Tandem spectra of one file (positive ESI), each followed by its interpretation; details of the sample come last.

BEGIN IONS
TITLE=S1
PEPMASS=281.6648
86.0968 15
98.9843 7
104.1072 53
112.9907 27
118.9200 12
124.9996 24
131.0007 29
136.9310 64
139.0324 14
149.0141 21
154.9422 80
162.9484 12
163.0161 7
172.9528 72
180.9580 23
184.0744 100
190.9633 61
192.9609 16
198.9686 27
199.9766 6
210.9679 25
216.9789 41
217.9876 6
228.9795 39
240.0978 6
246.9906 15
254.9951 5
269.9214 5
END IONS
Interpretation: Likely inorganic or metal-containing ion. This scan alone may not settle the call. Confidence 0.53. Retention 7.1 min.

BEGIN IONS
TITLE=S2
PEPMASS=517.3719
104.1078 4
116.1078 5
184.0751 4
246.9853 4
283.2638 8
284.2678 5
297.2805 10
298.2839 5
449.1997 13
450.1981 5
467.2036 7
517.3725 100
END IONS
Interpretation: Ion formula probably C26H54NaO8+. Another ion of the same compound would help confirm this. Retention 7.3 min.

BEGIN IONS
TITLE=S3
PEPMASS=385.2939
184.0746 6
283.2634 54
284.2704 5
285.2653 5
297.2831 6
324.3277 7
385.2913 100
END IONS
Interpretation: Ranked ion formulas (unconfirmed): C22H41O5+, score 0.11. Retention 7.3 min.

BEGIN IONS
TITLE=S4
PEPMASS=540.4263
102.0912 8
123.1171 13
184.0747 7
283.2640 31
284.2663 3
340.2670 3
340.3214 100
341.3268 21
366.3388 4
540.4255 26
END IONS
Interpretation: Likely formula C31H57NO6 ([M+H]+, ion C31H58NO6+). Likely class: Fatty Acyls. Confidence 0.81. Retention 7.3 min.
Ranked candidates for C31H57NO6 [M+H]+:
  CCCCCCCCCCCCCCCC(=O)OCCN1C(C)(C)CC(OC(=O)CCC(=O)O)CC1(C)C (in silico), p=0.23
  other, p=0.77
Peak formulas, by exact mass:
  540.4255: precursor
  366.3388: C23H44NO2+ (C8H14O4 lost)
  340.3214: C21H42NO2+
  283.2640: C18H35O2+
  123.1171: C9H15+
  102.0912: C5H12NO+

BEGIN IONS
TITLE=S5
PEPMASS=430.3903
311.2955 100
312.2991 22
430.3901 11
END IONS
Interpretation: [M]+ of C25H52NO4; a weak lead is bis(2-hydroxyethyl)-methyl-(2-octadecanoyloxyethyl)azanium, CCCCCCCCCCCCCCCCCC(=O)OCC[N+](C)(CCO)CCO or something close to it. Confidence 0.62. Retention 7.4 min.
Ranked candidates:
  bis(2-hydroxyethyl)-methyl-(2-octadecanoyloxyethyl)azanium, CCCCCCCCCCCCCCCCCC(=O)OCC[N+](C)(CCO)CCO as [M]+, p=0.62
  2-(2-prop-2-enoxyethoxy)ethyl octadecanoate, C=CCOCCOCCOC(=O)CCCCCCCCCCCCCCCCC as [M+NH4]+, p=0.04
  2-[2-[2-(methylamino)ethoxy]ethoxy]ethyl octadecanoate, CCCCCCCCCCCCCCCCCC(=O)OCCOCCOCCNC as [M+H]+, p=0.03
  other, p=0.31
Peak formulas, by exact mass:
  430.3901: precursor
  311.2955: C20H39O2+ (C5H13NO2 lost)

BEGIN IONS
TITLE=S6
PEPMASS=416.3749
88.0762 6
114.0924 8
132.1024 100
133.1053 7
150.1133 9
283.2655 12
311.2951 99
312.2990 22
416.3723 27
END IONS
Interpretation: [M+H]+ of C24H49NO4; a weak lead is CCCCCCCCCCCCCCCCCC(=O)OCCN(CCO)CCO or something close to it. Likely class: Fatty Acyls. Confidence 0.63. Retention 7.4 min.
Ranked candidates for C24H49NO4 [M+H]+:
  CCCCCCCCCCCCCCCCCC(=O)OCCN(CCO)CCO, p=0.63
  other, p=0.37
Peak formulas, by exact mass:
  416.3723: precursor
  311.2951: C20H39O2+ (C4H11NO2 lost)
  150.1133: C6H16NO3+
  132.1024: C6H14NO2+
  114.0924: C6H12NO+
  88.0762: C4H10NO+

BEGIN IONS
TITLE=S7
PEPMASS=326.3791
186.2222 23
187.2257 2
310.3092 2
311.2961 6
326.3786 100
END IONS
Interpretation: [M]+ of C22H48N; probably Didecyl-dimethylammonium, CCCCCCCCCC[N+](C)(C)CCCCCCCCCC or a near isomer. Confidence 0.86. Retention 7.4 min.
Ranked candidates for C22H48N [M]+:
  Didecyl-dimethylammonium, CCCCCCCCCC[N+](C)(C)CCCCCCCCCC, p=0.86
  other, p=0.14
Peak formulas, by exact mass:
  326.3786: precursor
  186.2222: C12H28N+ (C10H20 lost)

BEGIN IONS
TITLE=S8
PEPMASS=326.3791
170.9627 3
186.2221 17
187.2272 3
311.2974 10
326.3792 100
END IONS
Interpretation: [M]+ of C22H48N; a weak lead is Didecyl-dimethylammonium, CCCCCCCCCC[N+](C)(C)CCCCCCCCCC or something close to it. Likely class: Organonitrogen compounds. Confidence 0.58. Retention 7.5 min.
Ranked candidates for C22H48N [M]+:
  Didecyl-dimethylammonium, CCCCCCCCCC[N+](C)(C)CCCCCCCCCC, p=0.58
  other, p=0.42
Peak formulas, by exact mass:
  326.3792: precursor
  186.2221: C12H28N+ (C10H20 lost)

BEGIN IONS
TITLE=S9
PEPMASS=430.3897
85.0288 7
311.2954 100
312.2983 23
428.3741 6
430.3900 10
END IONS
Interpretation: [M]+ of C25H52NO4; a weak lead is bis(2-hydroxyethyl)-methyl-(2-octadecanoyloxyethyl)azanium, CCCCCCCCCCCCCCCCCC(=O)OCC[N+](C)(CCO)CCO or something close to it. Confidence 0.62. Retention 7.6 min.
Ranked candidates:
  bis(2-hydroxyethyl)-methyl-(2-octadecanoyloxyethyl)azanium, CCCCCCCCCCCCCCCCCC(=O)OCC[N+](C)(CCO)CCO as [M]+, p=0.62
  2-(2-prop-2-enoxyethoxy)ethyl octadecanoate, C=CCOCCOCCOC(=O)CCCCCCCCCCCCCCCCC as [M+NH4]+, p=0.04
  2-[2-[2-(methylamino)ethoxy]ethoxy]ethyl octadecanoate, CCCCCCCCCCCCCCCCCC(=O)OCCOCCOCCNC as [M+H]+, p=0.03
  other, p=0.31
Peak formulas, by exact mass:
  430.3900: precursor
  311.2954: C20H39O2+ (C5H13NO2 lost)
  85.0288: C4H5O2+

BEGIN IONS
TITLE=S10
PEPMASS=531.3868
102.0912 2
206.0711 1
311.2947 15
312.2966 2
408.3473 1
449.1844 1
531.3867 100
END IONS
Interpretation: Ion formula probably C27H56NaO8+. Likely class: Organooxygen compounds. Another ion of the same compound would help confirm this. Confidence 0.72. Retention 7.6 min.
Peak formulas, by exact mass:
  531.3867: precursor
  311.2947: C20H39O2+

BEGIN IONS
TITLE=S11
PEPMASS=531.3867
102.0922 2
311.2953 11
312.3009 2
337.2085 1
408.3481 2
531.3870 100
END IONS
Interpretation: Ion formula probably C27H56NaO8+. Likely class: Organooxygen compounds. Another ion of the same compound would help confirm this. Confidence 0.73. Retention 7.6 min.
Peak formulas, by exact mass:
  531.3870: precursor
  311.2953: C20H39O2+

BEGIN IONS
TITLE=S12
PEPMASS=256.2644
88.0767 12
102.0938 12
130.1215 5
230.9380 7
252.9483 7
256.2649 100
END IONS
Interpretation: Likely formula C16H33NO ([M+H]+, ion C16H34NO+). Retention 7.7 min.

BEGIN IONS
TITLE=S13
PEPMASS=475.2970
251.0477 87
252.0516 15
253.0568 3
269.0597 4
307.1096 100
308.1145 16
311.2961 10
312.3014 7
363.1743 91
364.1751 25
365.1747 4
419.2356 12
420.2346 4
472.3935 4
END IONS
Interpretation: Likely formula C28H43O4P ([M+H]+, ion C28H44O4P+). Likely class: Organic phosphoric acids and derivatives. Confidence 0.90. Retention 7.8 min.
Ranked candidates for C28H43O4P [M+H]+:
  bis(2,4-ditert-butylphenyl) hydrogen phosphate, CC(C)(C)c1ccc(OP(=O)(O)Oc2ccc(C(C)(C)C)cc2C(C)(C)C)c(C(C)(C)C)c1, p=0.30
  bis(2,6-ditert-butylphenyl) hydrogen phosphate, CC(C)(C)c1cccc(C(C)(C)C)c1OP(=O)(O)Oc1c(C(C)(C)C)cccc1C(C)(C)C, p=0.07
  CC(C)(C)CC(C)(C)c1ccc(OP(=O)(O)Oc2ccc(C(C)(C)CC(C)(C)C)cc2)cc1, p=0.04
  bis(3,5-ditert-butylphenyl) hydrogen phosphate, CC(C)(C)c1cc(OP(=O)(O)Oc2cc(C(C)(C)C)cc(C(C)(C)C)c2)cc(C(C)(C)C)c1, p=0.03
  other, p=0.56
Peak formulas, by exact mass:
  419.2356: C24H36O4P+ (C4H8 lost)
  363.1743: C20H28O4P+ (C8H16 lost)
  307.1096: C16H20O4P+ (C12H24 lost)
  251.0477: C12H12O4P+

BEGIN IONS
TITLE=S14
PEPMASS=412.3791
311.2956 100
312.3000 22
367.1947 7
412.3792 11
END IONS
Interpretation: Ion formula probably C25H50NO3+. Confidence 0.74. Retention 7.8 min.
Ranked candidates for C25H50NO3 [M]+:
  2-(4-methylmorpholin-4-ium-4-yl)ethyl octadecanoate, CCCCCCCCCCCCCCCCCC(=O)OCC[N+]1(C)CCOCC1, p=0.24
  other, p=0.76
Peak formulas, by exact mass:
  412.3792: precursor
  311.2956: C20H39O2+ (C5H11NO lost)

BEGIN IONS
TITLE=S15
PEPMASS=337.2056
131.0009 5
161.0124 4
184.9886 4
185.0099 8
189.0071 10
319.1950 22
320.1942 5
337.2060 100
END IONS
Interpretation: Ion formula probably C19H30ClN2O+. This scan alone may not settle the call. Retention 8.0 min.

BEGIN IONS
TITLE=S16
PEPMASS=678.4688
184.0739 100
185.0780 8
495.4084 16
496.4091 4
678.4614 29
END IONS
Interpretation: Likely formula C35H68NO9P ([M+H]+, ion C35H69NO9P+). Confidence 0.78. Retention 8.1 min.
Peak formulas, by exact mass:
  184.0739: C5H15NO4P+

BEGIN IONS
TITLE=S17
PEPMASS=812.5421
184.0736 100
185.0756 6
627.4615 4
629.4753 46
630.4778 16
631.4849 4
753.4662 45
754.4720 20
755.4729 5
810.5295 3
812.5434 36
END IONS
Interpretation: Ion formula probably C42H80NNaO10P+. Likely class: Glycerophospholipids. Confidence 0.62. Retention 8.5 min.
Peak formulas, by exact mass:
  812.5434: precursor
  753.4662: C39H71NaO10P+ (C3H9N lost)

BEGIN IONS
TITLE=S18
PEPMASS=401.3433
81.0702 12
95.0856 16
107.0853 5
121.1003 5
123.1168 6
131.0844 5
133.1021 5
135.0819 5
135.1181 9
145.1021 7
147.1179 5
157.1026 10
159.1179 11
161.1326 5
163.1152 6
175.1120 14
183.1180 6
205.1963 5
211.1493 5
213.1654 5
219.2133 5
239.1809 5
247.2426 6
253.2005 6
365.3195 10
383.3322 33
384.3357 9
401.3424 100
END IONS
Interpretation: Likely formula C27H44O2 ([M+H]+, ion C27H45O2+). Confidence 0.77. Retention 8.8 min.
Peak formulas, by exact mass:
  401.3424: precursor
  383.3322: C27H43O+ (H2O lost)
  247.2426: C18H31+ (C9H14O2 lost)
  211.1493: C16H19+ (C11H26O2 lost)
  205.1963: C15H25+ (C12H20O2 lost)
  183.1180: C14H15+
  175.1120: C12H15O+
  161.1326: C12H17+
  159.1179: C12H15+
  157.1026: C12H13+
  147.1179: C11H15+
  145.1021: C11H13+
  135.1181: C10H15+
  133.1021: C10H13+
  123.1168: C9H15+
  107.0853: C8H11+
  95.0856: C7H11+
  81.0702: C6H9+

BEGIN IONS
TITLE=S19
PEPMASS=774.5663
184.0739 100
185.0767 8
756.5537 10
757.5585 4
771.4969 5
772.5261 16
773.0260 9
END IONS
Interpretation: A weak lead: PC 34:2;O, C42H80NO9P, [M+H]+. Confidence 0.54. Retention 9.0 min.
Peak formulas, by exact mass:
  756.5537: C42H79NO8P+ (H2O lost)
  184.0739: C5H15NO4P+

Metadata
Sample origin: Mus musculus
Acquired on: impact
Preparation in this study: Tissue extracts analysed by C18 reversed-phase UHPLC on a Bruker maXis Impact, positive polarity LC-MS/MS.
Method: C18 RP-UHPLC positive maXis Impact
Material: cervix
Keywords: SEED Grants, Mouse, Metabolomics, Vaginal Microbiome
